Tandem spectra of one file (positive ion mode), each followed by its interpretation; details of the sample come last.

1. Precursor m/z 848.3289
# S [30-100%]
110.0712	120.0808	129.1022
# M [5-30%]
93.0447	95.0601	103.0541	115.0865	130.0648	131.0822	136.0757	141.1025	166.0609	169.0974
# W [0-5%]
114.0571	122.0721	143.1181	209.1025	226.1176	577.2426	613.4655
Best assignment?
By mass alone: 169.0974 C8H13N2O2+, 141.1025 C7H13N2O+, 136.0757 C8H10NO+, 130.0648 C9H8N+, 129.1022 C6H13N2O+, 120.0808 C8H10N+, 115.0865 C5H11N2O+, 110.0712 C5H8N3+, 103.0541 C8H7+, 95.0601 C5H7N2+, 93.0447 C5H5N2+. Commonly read as 120.0808 (phenylalanine immonium), 110.0712 (histidine immonium), though other structures fit. RT = 16.7 min Energy setting: 50.

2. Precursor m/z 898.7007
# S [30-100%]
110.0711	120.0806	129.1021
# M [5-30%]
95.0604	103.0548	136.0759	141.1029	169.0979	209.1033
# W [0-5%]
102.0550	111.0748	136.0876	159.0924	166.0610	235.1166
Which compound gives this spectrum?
By mass alone: 136.0759 C8H10NO+, 129.1021 C6H13N2O+, 120.0806 C8H10N+, 110.0711 C5H8N3+, 95.0604 C5H7N2+. Commonly read as 120.0806 (phenylalanine immonium), 110.0711 (histidine immonium), though other structures fit. The spectrum may be mixed. RT = 16.8 min Energy setting: 50.

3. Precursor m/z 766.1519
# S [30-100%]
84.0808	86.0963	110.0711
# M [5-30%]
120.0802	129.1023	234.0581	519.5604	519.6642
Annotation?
By mass alone: 129.1023 C6H13N2O+, 120.0802 C8H10N+, 110.0711 C5H8N3+, 86.0963 C5H12N+, 84.0808 C5H10N+. Commonly read as 120.0802 (phenylalanine immonium), 110.0711 (histidine immonium), 86.0963 (leucine or isoleucine immonium), though other structures fit. RT = 16.8 min Energy setting: 50.

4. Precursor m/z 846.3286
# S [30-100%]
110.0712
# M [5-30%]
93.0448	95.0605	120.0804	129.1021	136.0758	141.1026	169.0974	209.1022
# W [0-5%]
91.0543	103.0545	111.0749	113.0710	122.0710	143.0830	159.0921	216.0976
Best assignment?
By mass alone: 169.0974 C8H13N2O2+, 136.0758 C8H10NO+, 129.1021 C6H13N2O+, 120.0804 C8H10N+, 110.0712 C5H8N3+, 95.0605 C5H7N2+, 93.0448 C5H5N2+. Commonly read as 120.0804 (phenylalanine immonium), 110.0712 (histidine immonium), though other structures fit. The spectrum may be mixed. RT = 16.8 min Energy setting: 50.

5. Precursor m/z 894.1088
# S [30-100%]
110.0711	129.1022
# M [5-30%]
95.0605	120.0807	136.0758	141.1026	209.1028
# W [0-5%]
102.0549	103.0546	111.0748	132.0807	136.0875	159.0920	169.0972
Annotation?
By mass alone: 141.1026 C7H13N2O+, 136.0758 C8H10NO+, 129.1022 C6H13N2O+, 120.0807 C8H10N+, 110.0711 C5H8N3+, 95.0605 C5H7N2+. Commonly read as 120.0807 (phenylalanine immonium), 110.0711 (histidine immonium), though other structures fit. The spectrum may be mixed. RT = 16.9 min Energy setting: 50.

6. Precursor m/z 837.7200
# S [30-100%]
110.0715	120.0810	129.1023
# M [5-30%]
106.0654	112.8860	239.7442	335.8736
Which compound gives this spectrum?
By mass alone: 129.1023 C6H13N2O+, 120.0810 C8H10N+, 110.0715 C5H8N3+, 106.0654 C7H8N+. Commonly read as 120.0810 (phenylalanine immonium), 110.0715 (histidine immonium), though other structures fit. The spectrum may be mixed. RT = 17.0 min Energy setting: 50.

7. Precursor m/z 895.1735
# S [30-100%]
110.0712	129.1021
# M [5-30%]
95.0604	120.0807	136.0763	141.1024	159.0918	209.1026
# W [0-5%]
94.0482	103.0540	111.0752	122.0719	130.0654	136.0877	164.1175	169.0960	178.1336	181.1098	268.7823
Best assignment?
By mass alone: 159.0918 C10H11N2+, 141.1024 C7H13N2O+, 129.1021 C6H13N2O+, 120.0807 C8H10N+, 110.0712 C5H8N3+, 95.0604 C5H7N2+. Commonly read as 120.0807 (phenylalanine immonium), 110.0712 (histidine immonium), though other structures fit. RT = 17.1 min Energy setting: 50.

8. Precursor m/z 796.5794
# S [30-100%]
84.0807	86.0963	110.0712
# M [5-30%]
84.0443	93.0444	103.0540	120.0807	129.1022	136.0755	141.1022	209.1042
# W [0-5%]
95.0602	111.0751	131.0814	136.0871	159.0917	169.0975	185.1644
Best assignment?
By mass alone: 141.1022 C7H13N2O+, 136.0755 C8H10NO+, 129.1022 C6H13N2O+, 120.0807 C8H10N+, 110.0712 C5H8N3+, 103.0540 C8H7+, 93.0444 C5H5N2+, 86.0963 C5H12N+, 84.0807 C5H10N+, 84.0443 C4H6NO+. Commonly read as 120.0807 (phenylalanine immonium), 110.0712 (histidine immonium), 86.0963 (leucine or isoleucine immonium), though other structures fit. The spectrum may be mixed. RT = 17.2 min Energy setting: 50.

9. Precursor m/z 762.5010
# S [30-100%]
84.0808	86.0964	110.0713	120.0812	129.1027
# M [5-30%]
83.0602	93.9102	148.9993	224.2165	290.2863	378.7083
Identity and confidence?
By mass alone: 110.0713 C5H8N3+, 86.0964 C5H12N+, 84.0808 C5H10N+, 83.0602 C4H7N2+. Commonly read as 110.0713 (histidine immonium), 86.0964 (leucine or isoleucine immonium), 84.0808 (lysine or pipecolate immonium), though other structures fit. The spectrum may be mixed. RT = 17.2 min Energy setting: 50.

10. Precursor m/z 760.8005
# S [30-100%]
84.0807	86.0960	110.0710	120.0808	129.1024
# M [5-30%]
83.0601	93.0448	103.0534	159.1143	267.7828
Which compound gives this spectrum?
By mass alone: 129.1024 C6H13N2O+, 120.0808 C8H10N+, 110.0710 C5H8N3+, 93.0448 C5H5N2+, 86.0960 C5H12N+, 84.0807 C5H10N+, 83.0601 C4H7N2+. Commonly read as 120.0808 (phenylalanine immonium), 110.0710 (histidine immonium), 86.0960 (leucine or isoleucine immonium), though other structures fit. The spectrum may be mixed. RT = 17.2 min Energy setting: 50.

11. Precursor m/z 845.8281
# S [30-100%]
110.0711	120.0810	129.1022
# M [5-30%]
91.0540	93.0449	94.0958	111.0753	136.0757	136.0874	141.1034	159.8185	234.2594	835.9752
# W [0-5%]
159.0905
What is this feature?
By mass alone: 136.0757 C8H10NO+, 129.1022 C6H13N2O+, 120.0810 C8H10N+, 110.0711 C5H8N3+, 93.0449 C5H5N2+, 91.0540 C7H7+. Commonly read as 120.0810 (phenylalanine immonium), 110.0711 (histidine immonium), though other structures fit. The spectrum may be mixed. RT = 17.3 min Energy setting: 50.

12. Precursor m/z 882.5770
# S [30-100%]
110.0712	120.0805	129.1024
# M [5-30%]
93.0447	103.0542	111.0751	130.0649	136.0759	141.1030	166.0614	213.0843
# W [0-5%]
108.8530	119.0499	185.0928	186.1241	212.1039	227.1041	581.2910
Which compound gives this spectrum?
By mass alone: 136.0759 C8H10NO+, 130.0649 C9H8N+, 129.1024 C6H13N2O+, 120.0805 C8H10N+, 110.0712 C5H8N3+, 103.0542 C8H7+, 93.0447 C5H5N2+. Commonly read as 136.0759 (tyrosine immonium), 120.0805 (phenylalanine immonium), 110.0712 (histidine immonium), though other structures fit. RT = 17.3 min Energy setting: 50.

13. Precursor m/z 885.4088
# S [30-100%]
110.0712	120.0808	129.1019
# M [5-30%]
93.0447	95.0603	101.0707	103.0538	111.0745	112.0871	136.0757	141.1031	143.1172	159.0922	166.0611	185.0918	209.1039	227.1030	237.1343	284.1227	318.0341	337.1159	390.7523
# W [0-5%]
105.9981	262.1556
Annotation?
By mass alone: 136.0757 C8H10NO+, 129.1019 C6H13N2O+, 120.0808 C8H10N+, 112.0871 C5H10N3+, 110.0712 C5H8N3+, 103.0538 C8H7+, 101.0707 C4H9N2O+, 95.0603 C5H7N2+, 93.0447 C5H5N2+. Commonly read as 136.0757 (tyrosine immonium), 120.0808 (phenylalanine immonium), 110.0712 (histidine immonium), though other structures fit. The spectrum may be mixed. RT = 17.3 min Energy setting: 50.

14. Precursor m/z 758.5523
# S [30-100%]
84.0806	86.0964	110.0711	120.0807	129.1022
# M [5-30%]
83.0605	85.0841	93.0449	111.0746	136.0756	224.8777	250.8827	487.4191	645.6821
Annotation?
By mass alone: 136.0756 C8H10NO+, 129.1022 C6H13N2O+, 120.0807 C8H10N+, 110.0711 C5H8N3+, 93.0449 C5H5N2+, 86.0964 C5H12N+, 84.0806 C5H10N+, 83.0605 C4H7N2+. Commonly read as 120.0807 (phenylalanine immonium), 110.0711 (histidine immonium), 86.0964 (leucine or isoleucine immonium), though other structures fit. The spectrum may be mixed. RT = 17.3 min Energy setting: 50.

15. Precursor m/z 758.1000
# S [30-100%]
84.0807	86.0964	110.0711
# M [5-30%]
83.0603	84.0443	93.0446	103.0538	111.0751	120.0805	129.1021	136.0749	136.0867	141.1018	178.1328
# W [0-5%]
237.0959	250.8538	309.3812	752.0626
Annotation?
By mass alone: 141.1018 C7H13N2O+, 136.0867 C7H10N3+, 129.1021 C6H13N2O+, 120.0805 C8H10N+, 110.0711 C5H8N3+, 103.0538 C8H7+, 93.0446 C5H5N2+, 86.0964 C5H12N+, 84.0807 C5H10N+, 84.0443 C4H6NO+, 83.0603 C4H7N2+. Commonly read as 120.0805 (phenylalanine immonium), 110.0711 (histidine immonium), 86.0964 (leucine or isoleucine immonium), though other structures fit. RT = 17.3 min Energy setting: 50.

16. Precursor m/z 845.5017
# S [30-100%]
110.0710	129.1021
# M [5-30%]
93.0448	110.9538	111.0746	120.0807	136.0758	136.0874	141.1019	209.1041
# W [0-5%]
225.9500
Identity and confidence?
By mass alone: 141.1019 C7H13N2O+, 136.0758 C8H10NO+, 129.1021 C6H13N2O+, 120.0807 C8H10N+, 110.0710 C5H8N3+, 93.0448 C5H5N2+. Commonly read as 120.0807 (phenylalanine immonium), 110.0710 (histidine immonium), though other structures fit. RT = 17.4 min Energy setting: 50.

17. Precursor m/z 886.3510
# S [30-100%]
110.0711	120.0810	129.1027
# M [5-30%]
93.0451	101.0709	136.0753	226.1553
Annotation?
By mass alone: 136.0753 C8H10NO+, 120.0810 C8H10N+, 110.0711 C5H8N3+, 101.0709 C4H9N2O+, 93.0451 C5H5N2+. Commonly read as 136.0753 (tyrosine immonium), 120.0810 (phenylalanine immonium), 110.0711 (histidine immonium), though other structures fit. RT = 17.4 min Energy setting: 50.

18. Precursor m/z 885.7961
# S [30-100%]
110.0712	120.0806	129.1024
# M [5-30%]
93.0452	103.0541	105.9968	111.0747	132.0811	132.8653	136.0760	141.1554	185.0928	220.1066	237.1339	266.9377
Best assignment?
By mass alone: 136.0760 C8H10NO+, 132.0811 C9H10N+, 129.1024 C6H13N2O+, 120.0806 C8H10N+, 110.0712 C5H8N3+, 103.0541 C8H7+. Commonly read as 136.0760 (tyrosine immonium), 120.0806 (phenylalanine immonium), 110.0712 (histidine immonium), though other structures fit. RT = 17.4 min Energy setting: 50.

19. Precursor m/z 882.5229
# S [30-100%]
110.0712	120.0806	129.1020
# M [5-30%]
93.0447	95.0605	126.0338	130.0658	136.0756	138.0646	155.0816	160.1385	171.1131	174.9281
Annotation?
By mass alone: 171.1131 C8H15N2O2+, 155.0816 C7H11N2O2+, 136.0756 C8H10NO+, 129.1020 C6H13N2O+, 120.0806 C8H10N+, 110.0712 C5H8N3+, 95.0605 C5H7N2+, 93.0447 C5H5N2+. Commonly read as 120.0806 (phenylalanine immonium), 110.0712 (histidine immonium), though other structures fit. The spectrum may be mixed. RT = 17.4 min Energy setting: 50.

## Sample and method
Source: Homo sapiens (uninfected)
Acquired on: Thermo Orbitrap Exploris 240
Sample: material: red blood cells; health: uninfected; dose: 41 µM; time: 12 h; chromatography: HILIC; Atlantis Premier BEH Z-HILIC (100 x 2.1mm, 1.7um)
Project: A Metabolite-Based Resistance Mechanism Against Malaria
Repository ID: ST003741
